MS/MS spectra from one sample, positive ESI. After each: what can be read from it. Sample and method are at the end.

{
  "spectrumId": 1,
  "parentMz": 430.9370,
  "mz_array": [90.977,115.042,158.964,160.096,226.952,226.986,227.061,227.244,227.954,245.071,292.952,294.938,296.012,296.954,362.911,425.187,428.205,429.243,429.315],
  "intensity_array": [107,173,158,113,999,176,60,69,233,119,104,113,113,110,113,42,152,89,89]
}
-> Reads as inorganic or metal-containing ion. This scan alone may not settle the call. Estimated probability 0.60. tR 606 s.

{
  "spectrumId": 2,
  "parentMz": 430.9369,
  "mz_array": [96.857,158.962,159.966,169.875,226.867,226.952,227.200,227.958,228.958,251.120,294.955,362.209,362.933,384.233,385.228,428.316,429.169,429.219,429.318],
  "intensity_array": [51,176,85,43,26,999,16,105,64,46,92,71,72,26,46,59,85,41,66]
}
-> Reads as inorganic or metal-containing ion. Estimated probability 0.80. tR 607 s.

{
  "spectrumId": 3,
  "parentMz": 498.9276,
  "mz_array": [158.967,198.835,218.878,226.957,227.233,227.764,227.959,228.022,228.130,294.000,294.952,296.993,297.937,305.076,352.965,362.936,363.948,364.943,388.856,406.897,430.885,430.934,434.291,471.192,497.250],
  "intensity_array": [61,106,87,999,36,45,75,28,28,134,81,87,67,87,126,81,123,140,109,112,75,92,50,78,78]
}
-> Reads as inorganic or metal-containing ion. Estimated probability 0.65. tR 608 s.

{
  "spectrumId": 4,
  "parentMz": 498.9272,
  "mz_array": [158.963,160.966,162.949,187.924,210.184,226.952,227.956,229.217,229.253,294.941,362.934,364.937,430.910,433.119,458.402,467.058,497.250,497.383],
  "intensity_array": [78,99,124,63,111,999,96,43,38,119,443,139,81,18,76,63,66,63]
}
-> Reads as inorganic or metal-containing ion. Estimated probability 0.65. tR 606 s.

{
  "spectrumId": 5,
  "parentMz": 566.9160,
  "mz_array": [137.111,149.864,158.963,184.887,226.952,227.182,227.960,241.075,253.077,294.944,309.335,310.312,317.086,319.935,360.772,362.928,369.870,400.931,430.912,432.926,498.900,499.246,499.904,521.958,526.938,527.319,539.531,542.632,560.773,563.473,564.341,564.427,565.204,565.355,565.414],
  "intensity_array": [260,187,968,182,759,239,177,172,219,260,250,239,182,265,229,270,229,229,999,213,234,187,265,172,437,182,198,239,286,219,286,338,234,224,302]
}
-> Reads as inorganic or metal-containing ion. Estimated probability 0.65. tR 548 s.

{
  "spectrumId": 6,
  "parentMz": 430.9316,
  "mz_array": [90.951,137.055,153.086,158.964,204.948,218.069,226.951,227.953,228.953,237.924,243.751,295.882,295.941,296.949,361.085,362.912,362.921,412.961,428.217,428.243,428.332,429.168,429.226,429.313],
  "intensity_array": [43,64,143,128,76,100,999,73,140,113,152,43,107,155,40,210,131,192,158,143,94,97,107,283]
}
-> Reads as inorganic or metal-containing ion. Estimated probability 0.65. tR 560 s.

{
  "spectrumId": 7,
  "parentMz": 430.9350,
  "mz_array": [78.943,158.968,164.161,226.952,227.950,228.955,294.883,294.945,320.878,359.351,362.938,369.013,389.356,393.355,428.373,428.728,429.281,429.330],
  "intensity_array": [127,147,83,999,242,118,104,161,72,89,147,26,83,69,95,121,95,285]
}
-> Reads as inorganic or metal-containing ion. Estimated probability 0.65. tR 527 s.

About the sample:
Organism: Homo sapiens
MS platform: maXis
Study design: Skin swabs from many body sites of two healthy volunteers were analysed by LC-MS/MS to map the molecular composition of the skin surface in 3D. Beauty products used by the subjects and blanks are also included.
Method: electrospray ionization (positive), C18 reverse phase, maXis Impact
Clinical group: healthy
Extract: ethanol-water (1:1)
Material: skin swab
Dataset: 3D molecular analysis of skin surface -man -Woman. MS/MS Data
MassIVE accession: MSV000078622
